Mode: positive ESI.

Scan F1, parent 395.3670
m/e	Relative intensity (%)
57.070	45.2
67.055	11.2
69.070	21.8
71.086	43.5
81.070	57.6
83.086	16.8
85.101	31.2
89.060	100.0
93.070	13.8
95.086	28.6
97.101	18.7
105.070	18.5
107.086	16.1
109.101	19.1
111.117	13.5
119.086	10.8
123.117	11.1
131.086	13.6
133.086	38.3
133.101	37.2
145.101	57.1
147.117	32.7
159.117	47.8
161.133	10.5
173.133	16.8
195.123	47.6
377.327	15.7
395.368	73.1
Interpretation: Ion C29H47+, likely [M+H-2H2O]+ of C29H50O2; structure open. Elutes at 4.9 min.
Peaks:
m/z 395.368 precursor
m/z 173.133 C13H17+
m/z 161.133 C12H17+
m/z 159.117 C12H15+
m/z 147.117 C11H15+
m/z 145.101 C11H13+
m/z 133.101 C10H13+
m/z 131.086 C10H11+
m/z 123.117 C9H15+
m/z 119.086 C9H11+
m/z 111.117 C8H15+
m/z 109.101 C8H13+
m/z 107.086 C8H11+
m/z 105.070 C8H9+
m/z 97.101 C7H13+
m/z 95.086 C7H11+
m/z 93.070 C7H9+
m/z 85.101 C6H13+
m/z 83.086 C6H11+
m/z 81.070 C6H9+
m/z 71.086 C5H11+
m/z 69.070 C5H9+
m/z 67.055 C5H7+
m/z 57.070 C4H9+

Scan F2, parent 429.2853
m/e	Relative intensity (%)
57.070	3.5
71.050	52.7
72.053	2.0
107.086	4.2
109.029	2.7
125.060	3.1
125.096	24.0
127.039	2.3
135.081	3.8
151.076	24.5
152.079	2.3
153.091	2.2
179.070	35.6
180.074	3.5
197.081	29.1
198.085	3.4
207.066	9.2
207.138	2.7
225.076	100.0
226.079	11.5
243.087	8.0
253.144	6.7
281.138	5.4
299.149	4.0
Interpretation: Ion C23H41O7+, likely [M+H]+ of C23H40O7; structure open. Elutes at 4.9 min.
Peaks:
m/z 299.149 C15H23O6+
m/z 253.144 C14H21O4+
m/z 243.087 C11H15O6+
m/z 225.076 C11H13O5+
m/z 207.066 C11H11O4+
m/z 197.081 C10H13O4+
m/z 179.070 C10H11O3+
m/z 151.076 C9H11O2+
m/z 125.096 C8H13O+
m/z 107.086 C8H11+
m/z 71.050 C4H7O+

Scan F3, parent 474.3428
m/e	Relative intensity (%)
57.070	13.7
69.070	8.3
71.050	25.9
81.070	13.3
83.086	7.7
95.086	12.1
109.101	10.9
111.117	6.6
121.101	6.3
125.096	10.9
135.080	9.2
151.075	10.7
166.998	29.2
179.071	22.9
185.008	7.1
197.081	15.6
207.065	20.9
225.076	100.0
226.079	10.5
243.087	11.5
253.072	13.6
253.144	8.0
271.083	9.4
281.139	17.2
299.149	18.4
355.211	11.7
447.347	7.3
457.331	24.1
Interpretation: Low-mass fragments fit 125.096 C8H13O+, 121.101 C9H13+, 111.117 C8H15+, 109.101 C8H13+, 95.086 C7H11+, 83.086 C6H11+, 81.070 C6H9+, 71.050 C4H7O+, 69.070 C5H9+, 57.070 C4H9+. No formula scored well. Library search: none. Elutes at 4.9 min.

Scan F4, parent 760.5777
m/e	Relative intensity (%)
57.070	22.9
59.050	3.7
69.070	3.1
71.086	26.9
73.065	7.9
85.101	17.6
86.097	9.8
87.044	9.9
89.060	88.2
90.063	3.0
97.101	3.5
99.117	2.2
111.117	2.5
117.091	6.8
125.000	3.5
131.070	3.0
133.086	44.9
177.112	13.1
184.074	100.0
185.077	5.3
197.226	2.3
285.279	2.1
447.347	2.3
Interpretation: Low-mass fragments fit 117.091 C6H13O2+, 89.060 C4H9O2+, 87.044 C4H7O2+, 86.097 C5H12N+, 85.101 C6H13+, 73.065 C4H9O+, 71.086 C5H11+, 57.070 C4H9+. Possible markers: 89.060 (polyethylene glycol unit). No formula scored well. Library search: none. Elutes at 4.9 min.

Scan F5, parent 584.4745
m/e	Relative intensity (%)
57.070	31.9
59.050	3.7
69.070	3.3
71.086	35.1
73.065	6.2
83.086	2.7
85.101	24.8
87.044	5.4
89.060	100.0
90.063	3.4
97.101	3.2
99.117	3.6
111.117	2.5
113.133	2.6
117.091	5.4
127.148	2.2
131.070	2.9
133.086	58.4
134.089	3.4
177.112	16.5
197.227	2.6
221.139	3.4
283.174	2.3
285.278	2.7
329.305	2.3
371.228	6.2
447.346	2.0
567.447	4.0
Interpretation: [M+NH4]+ of C30H62O9; a weak lead is CCCCCCCCCCCCCCOCCOCCOCCOCCOCCOCCOCCOCCO or something close to it. Elutes at 4.9 min.
Possible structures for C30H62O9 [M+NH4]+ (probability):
CCCCCCCCCCCCCCOCCOCCOCCOCCOCCOCCOCCOCCO 0.51
none of these 0.49
Peaks:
m/z 371.228 C16H35O9+
m/z 177.112 C8H17O4+
m/z 133.086 C6H13O3+
m/z 117.091 C6H13O2+
m/z 89.060 C4H9O2+
m/z 87.044 C4H7O2+
m/z 85.101 C6H13+
m/z 73.065 C4H9O+
m/z 71.086 C5H11+
m/z 57.070 C4H9+

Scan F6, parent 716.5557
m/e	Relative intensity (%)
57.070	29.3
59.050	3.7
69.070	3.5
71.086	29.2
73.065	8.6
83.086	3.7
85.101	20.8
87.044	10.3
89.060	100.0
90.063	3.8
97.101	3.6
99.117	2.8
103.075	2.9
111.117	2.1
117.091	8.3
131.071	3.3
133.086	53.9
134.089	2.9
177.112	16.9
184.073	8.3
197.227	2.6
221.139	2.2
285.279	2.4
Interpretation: [M+NH4]+ of C36H74O12; a weak lead is CCCCCCCCCCCCCCOCCOCCOCCOCCOCCOCCOCCOCCOCCOCCOCCO or something close to it. Class: Organooxygen compounds. Elutes at 5.0 min.
Possible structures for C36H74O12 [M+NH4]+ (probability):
CCCCCCCCCCCCCCOCCOCCOCCOCCOCCOCCOCCOCCOCCOCCOCCO 0.56
none of these 0.44
Peaks:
m/z 177.112 C8H17O4+
m/z 133.086 C6H13O3+
m/z 117.091 C6H13O2+
m/z 89.060 C4H9O2+
m/z 87.044 C4H7O2+
m/z 85.101 C6H13+
m/z 73.065 C4H9O+
m/z 71.086 C5H11+
m/z 57.070 C4H9+

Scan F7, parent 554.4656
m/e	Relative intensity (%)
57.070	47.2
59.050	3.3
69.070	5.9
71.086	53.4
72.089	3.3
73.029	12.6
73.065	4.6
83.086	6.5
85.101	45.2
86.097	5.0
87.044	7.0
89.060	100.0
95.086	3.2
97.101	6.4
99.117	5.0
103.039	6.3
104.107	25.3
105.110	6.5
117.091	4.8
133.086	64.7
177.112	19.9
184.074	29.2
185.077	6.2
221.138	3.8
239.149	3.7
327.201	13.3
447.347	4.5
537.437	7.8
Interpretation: Best ion formula, uncertain: C29H64NO8+. Elutes at 5.0 min.
Peaks:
m/z 537.437 C29H61O8+
m/z 327.201 C14H31O8+
m/z 184.074 C9H12O4+•
m/z 117.091 C6H13O2+
m/z 103.039 C4H7O3+
m/z 99.117 C7H15+
m/z 97.101 C7H13+
m/z 87.044 C4H7O2+
m/z 85.101 C6H13+
m/z 83.086 C6H11+
m/z 73.065 C4H9O+
m/z 73.029 C3H5O2+
m/z 71.086 C5H11+
m/z 69.070 C5H9+
m/z 57.070 C4H9+

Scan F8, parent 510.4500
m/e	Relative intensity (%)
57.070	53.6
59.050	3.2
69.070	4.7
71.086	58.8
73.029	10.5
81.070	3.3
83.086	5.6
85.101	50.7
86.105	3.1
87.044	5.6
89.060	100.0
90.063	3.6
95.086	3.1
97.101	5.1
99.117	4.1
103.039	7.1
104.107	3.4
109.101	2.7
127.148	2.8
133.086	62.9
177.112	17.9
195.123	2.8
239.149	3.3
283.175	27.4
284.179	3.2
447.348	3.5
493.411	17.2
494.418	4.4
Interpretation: Low-mass fragments fit 103.039 C4H7O3+, 97.101 C7H13+, 89.060 C4H9O2+, 87.044 C4H7O2+, 85.101 C6H13+, 83.086 C6H11+, 73.029 C3H5O2+, 71.086 C5H11+, 57.070 C4H9+. Possible markers: 89.060 (polyethylene glycol unit). No formula scored well. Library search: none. Elutes at 5.0 min.

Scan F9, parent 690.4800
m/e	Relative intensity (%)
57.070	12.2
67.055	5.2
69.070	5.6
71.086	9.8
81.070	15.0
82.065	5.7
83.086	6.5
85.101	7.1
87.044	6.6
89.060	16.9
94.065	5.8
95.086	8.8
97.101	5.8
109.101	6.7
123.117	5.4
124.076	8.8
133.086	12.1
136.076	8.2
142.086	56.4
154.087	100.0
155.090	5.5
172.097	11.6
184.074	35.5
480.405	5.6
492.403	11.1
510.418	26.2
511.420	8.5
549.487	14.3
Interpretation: Mass differences fit C6H12O6 to 510.418. Low-mass fragments fit 172.097 C8H14NO3+, 154.087 C8H12NO2+, 123.117 C9H15+, 109.101 C8H13+, 97.101 C7H13+, 95.086 C7H11+, 94.065 C6H8N+, 89.060 C4H9O2+, 87.044 C4H7O2+, 85.101 C6H13+, 83.086 C6H11+, 82.065 C5H8N+, 81.070 C6H9+, 71.086 C5H11+, 69.070 C5H9+, 67.055 C5H7+, 57.070 C4H9+. Possible markers: 89.060 (polyethylene glycol unit). No formula scored well. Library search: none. Elutes at 5.0 min.

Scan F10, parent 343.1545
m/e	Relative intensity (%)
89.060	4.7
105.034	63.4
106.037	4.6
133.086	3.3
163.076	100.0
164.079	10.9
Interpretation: Tentatively Di(propylene glycol) dibenzoate, CC(COCC(C)OC(=O)c1ccccc1)OC(=O)c1ccccc1 (C20H22O5, [M+H]+). Elutes at 5.0 min.
Possible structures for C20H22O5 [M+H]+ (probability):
Di(propylene glycol) dibenzoate, CC(COCC(C)OC(=O)c1ccccc1)OC(=O)c1ccccc1 0.61
2-(2-benzoyloxypropoxy)propyl benzoate, CC(COC(=O)c1ccccc1)OCC(C)OC(=O)c1ccccc1 0.11
3-(3-benzoyloxypropoxy)propyl benzoate, O=C(OCCCOCCCOC(=O)c1ccccc1)c1ccccc1 0.10
2-(1-benzoyloxypropan-2-yloxy)propyl benzoate, CC(COC(=O)c1ccccc1)OC(C)COC(=O)c1ccccc1 0.09
none of these 0.09
Peaks:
m/z 163.076 C10H11O2+
m/z 105.034 C7H5O+

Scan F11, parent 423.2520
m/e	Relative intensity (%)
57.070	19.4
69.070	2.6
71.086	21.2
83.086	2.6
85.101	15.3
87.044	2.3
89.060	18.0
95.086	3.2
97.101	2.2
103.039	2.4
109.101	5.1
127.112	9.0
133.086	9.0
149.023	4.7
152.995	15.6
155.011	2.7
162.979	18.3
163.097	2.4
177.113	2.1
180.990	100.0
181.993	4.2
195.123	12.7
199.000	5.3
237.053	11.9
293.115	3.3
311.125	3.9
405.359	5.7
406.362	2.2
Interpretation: Best ion formula, uncertain: C20H40O7P+. Elutes at 5.0 min.
Possible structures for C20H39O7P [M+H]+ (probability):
(1,4-dioctoxy-1,4-dioxobutan-2-yl)phosphonic acid, CCCCCCCCOC(=O)CC(C(=O)OCCCCCCCC)P(=O)(O)O 0.13
dibutyl 2-dibutoxyphosphorylbutanedioate, CCCCOC(=O)CC(C(=O)OCCCC)P(=O)(OCCCC)OCCCC 0.09
none of these 0.78
Peaks:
m/z 237.053 C8H14O6P+
m/z 199.000 C4H8O7P+
m/z 180.990 C4H6O6P+
m/z 162.979 C4H4O5P+
m/z 152.995 C3H6O5P+
m/z 149.023 C8H5O3+
m/z 133.086 C6H13O3+
m/z 127.112 C8H15O+
m/z 109.101 C8H13+
m/z 89.060 C4H9O2+
m/z 85.101 C6H13+
m/z 71.086 C5H11+
m/z 57.070 C4H9+

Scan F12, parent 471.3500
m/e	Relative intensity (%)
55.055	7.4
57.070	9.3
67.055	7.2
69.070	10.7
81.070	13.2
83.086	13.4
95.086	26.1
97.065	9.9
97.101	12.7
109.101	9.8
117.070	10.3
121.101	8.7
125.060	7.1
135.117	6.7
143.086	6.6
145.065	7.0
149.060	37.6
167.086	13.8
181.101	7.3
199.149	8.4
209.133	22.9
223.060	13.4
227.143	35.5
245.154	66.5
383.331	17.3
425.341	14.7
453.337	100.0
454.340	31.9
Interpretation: Ion C30H47O4+, likely [M+H]+ of C30H46O4; structure open. A better scan would help confirm this. Elutes at 5.0 min.
Peaks:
m/z 453.337 C30H45O3+
m/z 425.341 C29H45O2+
m/z 383.331 C27H43O+
m/z 245.154 C16H21O2+
m/z 227.143 C16H19O+
m/z 209.133 C16H17+
m/z 199.149 C15H19+
m/z 181.101 C14H13+
m/z 167.086 C13H11+
m/z 149.060 C9H9O2+
m/z 145.065 C10H9O+
m/z 143.086 C11H11+
m/z 135.117 C10H15+
m/z 125.060 C7H9O2+
m/z 121.101 C9H13+
m/z 117.070 C9H9+
m/z 109.101 C8H13+
m/z 97.101 C7H13+
m/z 97.065 C6H9O+
m/z 95.086 C7H11+
m/z 83.086 C6H11+
m/z 81.070 C6H9+
m/z 69.070 C5H9+
m/z 67.055 C5H7+
m/z 57.070 C4H9+
m/z 55.055 C4H7+

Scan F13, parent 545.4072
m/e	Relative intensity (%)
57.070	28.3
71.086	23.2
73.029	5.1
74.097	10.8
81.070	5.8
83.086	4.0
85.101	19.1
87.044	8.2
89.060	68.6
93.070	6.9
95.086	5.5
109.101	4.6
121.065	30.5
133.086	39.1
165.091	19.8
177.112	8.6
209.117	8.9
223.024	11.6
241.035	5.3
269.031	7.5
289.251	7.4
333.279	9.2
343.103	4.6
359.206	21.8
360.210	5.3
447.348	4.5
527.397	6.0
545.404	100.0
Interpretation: Low-mass fragments fit 121.065 C8H9O+, 109.101 C8H13+, 95.086 C7H11+, 93.070 C7H9+, 89.060 C4H9O2+, 87.044 C4H7O2+, 85.101 C6H13+, 83.086 C6H11+, 81.070 C6H9+, 74.097 C4H12N+, 73.029 C3H5O2+, 71.086 C5H11+, 57.070 C4H9+. Possible markers: 89.060 (polyethylene glycol unit). No formula scored well. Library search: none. Elutes at 5.0 min.

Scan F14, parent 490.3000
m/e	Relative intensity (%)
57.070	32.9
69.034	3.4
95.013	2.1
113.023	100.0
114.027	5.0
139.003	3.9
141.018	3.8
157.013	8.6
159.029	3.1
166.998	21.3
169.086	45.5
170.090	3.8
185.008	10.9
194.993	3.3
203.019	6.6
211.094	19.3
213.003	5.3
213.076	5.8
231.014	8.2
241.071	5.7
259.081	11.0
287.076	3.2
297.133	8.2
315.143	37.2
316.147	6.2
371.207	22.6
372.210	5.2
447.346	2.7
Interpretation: Ion C24H44NO9+, likely [M+NH4]+ of C24H40O9; structure open. A better scan would help confirm this. Elutes at 5.0 min.
Peaks:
m/z 371.207 C19H31O7+
m/z 315.143 C15H23O7+
m/z 259.081 C11H15O7+
m/z 241.071 C11H13O6+
m/z 231.014 C8H7O8+
m/z 213.076 C10H13O5+
m/z 213.003 C8H5O7+
m/z 203.019 C7H7O7+
m/z 185.008 C7H5O6+
m/z 169.086 C9H13O3+
m/z 157.013 C6H5O5+
m/z 113.023 C5H5O3+
m/z 57.070 C4H9+

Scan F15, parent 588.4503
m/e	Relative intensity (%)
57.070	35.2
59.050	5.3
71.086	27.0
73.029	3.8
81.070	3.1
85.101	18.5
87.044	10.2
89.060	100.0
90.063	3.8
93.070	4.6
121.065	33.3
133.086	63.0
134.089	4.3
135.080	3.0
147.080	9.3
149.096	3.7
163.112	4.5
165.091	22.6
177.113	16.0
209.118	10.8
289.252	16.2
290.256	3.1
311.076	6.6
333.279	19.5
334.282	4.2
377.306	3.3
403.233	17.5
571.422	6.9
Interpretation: [M+NH4]+ of C32H58O8; a weak lead is CCCCCCCCCCCCc1ccc(OCCOCCOCCOCCOCCOCCOCCO)cc1 or something close to it. Elutes at 5.0 min.
Possible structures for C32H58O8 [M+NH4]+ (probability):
CCCCCCCCCCCCc1ccc(OCCOCCOCCOCCOCCOCCOCCO)cc1 0.09
CCCCCCCCCCC(C)c1ccc(OCCOCCOCCOCCOCCOCCOCCO)cc1 (in silico) 0.03
none of these 0.88
Peaks:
m/z 571.422 C32H59O8+
m/z 403.233 C20H35O8+
m/z 289.252 C20H33O+
m/z 209.118 C12H17O3+
m/z 165.091 C10H13O2+
m/z 163.112 C11H15O+
m/z 147.080 C10H11O+
m/z 121.065 C8H9O+
m/z 93.070 C7H9+
m/z 87.044 C4H7O2+
m/z 85.101 C6H13+
m/z 71.086 C5H11+
m/z 59.050 C3H7O+
m/z 57.070 C4H9+

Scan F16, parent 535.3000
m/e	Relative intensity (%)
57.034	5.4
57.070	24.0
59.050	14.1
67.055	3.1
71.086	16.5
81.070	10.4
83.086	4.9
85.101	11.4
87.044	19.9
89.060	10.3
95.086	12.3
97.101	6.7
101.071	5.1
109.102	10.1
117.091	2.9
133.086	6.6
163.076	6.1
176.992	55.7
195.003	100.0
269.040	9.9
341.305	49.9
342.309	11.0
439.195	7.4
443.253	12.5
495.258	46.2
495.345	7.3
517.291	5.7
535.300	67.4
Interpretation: Likely the lipid LPG 18:0 (C24H49O9P, [M+Na]+). Elutes at 5.0 min.
Peaks:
m/z 535.300 precursor
m/z 517.291 C24H47NaO8P+
m/z 443.253 C21H41NaO6P+
m/z 341.305 C21H41O3+
m/z 195.003 C3H9NaO6P+
m/z 176.992 C3H7NaO5P+
m/z 163.076 C10H11O2+
m/z 133.086 C6H13O3+
m/z 109.102 C8H13+
m/z 97.101 C7H13+
m/z 95.086 C7H11+
m/z 89.060 C4H9O2+
m/z 87.044 C4H7O2+
m/z 85.101 C6H13+
m/z 83.086 C6H11+
m/z 81.070 C6H9+
m/z 71.086 C5H11+
m/z 59.050 C3H7O+
m/z 57.070 C4H9+
m/z 57.034 C3H5O+

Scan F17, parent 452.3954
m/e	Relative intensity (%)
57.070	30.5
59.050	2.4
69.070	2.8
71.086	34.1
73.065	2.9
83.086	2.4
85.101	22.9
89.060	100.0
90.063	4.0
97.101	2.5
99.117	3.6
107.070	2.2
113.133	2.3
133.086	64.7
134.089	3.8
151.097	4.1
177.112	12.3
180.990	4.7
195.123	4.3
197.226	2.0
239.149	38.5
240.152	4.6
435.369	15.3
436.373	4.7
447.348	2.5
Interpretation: [M+NH4]+ of C24H50O6; a weak lead is CCCCCCCCCCCCCCOCCOCCOCCOCCOCCO or something close to it. Elutes at 5.0 min.
Possible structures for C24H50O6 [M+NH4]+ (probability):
CCCCCCCCCCCCCCOCCOCCOCCOCCOCCO 0.55
none of these 0.45
Peaks:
m/z 435.369 C24H51O6+
m/z 239.149 C10H23O6+
m/z 195.123 C8H19O5+
m/z 151.097 C6H15O4+
m/z 85.101 C6H13+
m/z 71.086 C5H11+
m/z 57.070 C4H9+

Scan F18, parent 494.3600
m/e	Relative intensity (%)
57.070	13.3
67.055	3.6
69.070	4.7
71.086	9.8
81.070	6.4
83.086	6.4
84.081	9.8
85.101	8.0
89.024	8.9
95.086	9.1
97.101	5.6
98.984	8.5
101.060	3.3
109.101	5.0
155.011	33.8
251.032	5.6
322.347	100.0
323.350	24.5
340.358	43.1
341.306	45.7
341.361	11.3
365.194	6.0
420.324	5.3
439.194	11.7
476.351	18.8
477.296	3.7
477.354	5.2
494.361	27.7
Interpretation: Best ion formula, uncertain: C30H49NNaO3+. This ion alone may not settle the call. Elutes at 5.0 min.
Peaks:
m/z 494.361 precursor
m/z 476.351 C30H47NNaO2+
m/z 420.324 C27H43NNaO+
m/z 341.306 C21H41O3+
m/z 340.358 C22H46NO+
m/z 322.347 C22H44N+
m/z 109.101 C8H13+
m/z 97.101 C7H13+
m/z 95.086 C7H11+
m/z 89.024 C3H5O3+
m/z 85.101 C6H13+
m/z 84.081 C5H10N+
m/z 83.086 C6H11+
m/z 81.070 C6H9+
m/z 71.086 C5H11+
m/z 69.070 C5H9+
m/z 57.070 C4H9+

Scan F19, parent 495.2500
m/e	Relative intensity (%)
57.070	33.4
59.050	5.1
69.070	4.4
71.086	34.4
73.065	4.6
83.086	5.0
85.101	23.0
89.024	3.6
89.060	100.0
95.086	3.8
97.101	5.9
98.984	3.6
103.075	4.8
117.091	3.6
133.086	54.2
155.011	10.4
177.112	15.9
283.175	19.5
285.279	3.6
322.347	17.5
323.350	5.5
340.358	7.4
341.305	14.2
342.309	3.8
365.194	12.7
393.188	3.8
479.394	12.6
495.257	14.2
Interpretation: Low-mass fragments fit 97.101 C7H13+, 89.060 C4H9O2+, 85.101 C6H13+, 83.086 C6H11+, 71.086 C5H11+, 59.050 C3H7O+, 57.070 C4H9+. Possible markers: 89.060 (polyethylene glycol unit). No formula scored well. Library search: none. Elutes at 5.0 min.

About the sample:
Organism or sample type: Homo sapiens
Acquired on: Q Exactive
Method: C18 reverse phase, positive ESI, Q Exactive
Material: feces
Time: day 4
Extract: ethanol-water (9:1)
MassIVE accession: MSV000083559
